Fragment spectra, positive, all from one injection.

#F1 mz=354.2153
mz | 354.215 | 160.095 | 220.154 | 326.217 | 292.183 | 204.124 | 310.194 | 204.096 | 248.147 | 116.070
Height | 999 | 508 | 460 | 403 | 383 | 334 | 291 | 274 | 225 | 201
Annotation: Ion formula C15H32NO8+; adduct and structure open. This scan alone may not settle the call. RT 134 s.

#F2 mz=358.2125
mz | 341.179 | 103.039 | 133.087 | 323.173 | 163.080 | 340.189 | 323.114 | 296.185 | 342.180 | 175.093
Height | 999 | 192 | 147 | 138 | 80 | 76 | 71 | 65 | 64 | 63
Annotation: Mass differences fit H2O + NH3 to 323.173. Tentative composition C15H28N5O5+. This scan alone may not settle the call. RT 140 s.

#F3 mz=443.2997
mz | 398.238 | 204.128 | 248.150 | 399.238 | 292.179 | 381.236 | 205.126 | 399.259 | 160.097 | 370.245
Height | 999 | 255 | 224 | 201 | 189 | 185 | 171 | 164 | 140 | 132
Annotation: Mass differences fit C2H7N to 398.238. No confident formula. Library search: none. RT 143 s.

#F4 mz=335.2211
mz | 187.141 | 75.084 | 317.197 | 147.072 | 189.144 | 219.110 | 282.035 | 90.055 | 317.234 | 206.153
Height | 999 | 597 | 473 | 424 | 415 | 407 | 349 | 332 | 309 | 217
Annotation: Tentative composition C15H31N2O6+. This scan alone may not settle the call. RT 142 s.

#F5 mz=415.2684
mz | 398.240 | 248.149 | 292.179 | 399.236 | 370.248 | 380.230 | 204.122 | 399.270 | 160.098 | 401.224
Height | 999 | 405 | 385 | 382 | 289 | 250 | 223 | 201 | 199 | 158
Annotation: Mass differences fit NH3 to 398.240, H2O + NH3 to 380.230, CH3NO to 370.248. Tentative composition C17H39N2O9+. RT 144 s.
Chance of each structure for C17H35NO9 [M+NH4]+: O=CNCCOCCOCCOCCOCCOCCOCCOCCO (in silico) 0.06 | O=CN(CCOCCOCCOCCO)CCOCCOCCOCCO (in silico) 0.06 | other 0.88

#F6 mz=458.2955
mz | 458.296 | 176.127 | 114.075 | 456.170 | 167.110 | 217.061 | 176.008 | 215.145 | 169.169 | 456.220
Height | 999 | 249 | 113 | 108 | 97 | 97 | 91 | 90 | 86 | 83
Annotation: Tentative composition C20H44NO10+. This scan alone may not settle the call. RT 134 s.

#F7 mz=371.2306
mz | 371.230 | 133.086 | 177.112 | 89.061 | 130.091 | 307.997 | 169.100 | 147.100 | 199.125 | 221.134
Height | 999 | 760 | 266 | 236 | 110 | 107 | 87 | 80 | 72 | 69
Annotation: Ion formula C16H35O9+; adduct and structure open. This scan alone may not settle the call. RT 150 s.

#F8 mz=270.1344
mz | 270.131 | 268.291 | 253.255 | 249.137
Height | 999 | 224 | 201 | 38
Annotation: Ion formula C11H21NNaO5+; adduct and structure open. Another ion of the same compound would help confirm this. RT 145 s.

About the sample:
Mass spectrometer: maXis
Preparation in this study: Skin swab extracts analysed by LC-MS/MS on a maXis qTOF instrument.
This injection: run type: pooled QC
Study: skin swabs
Accession: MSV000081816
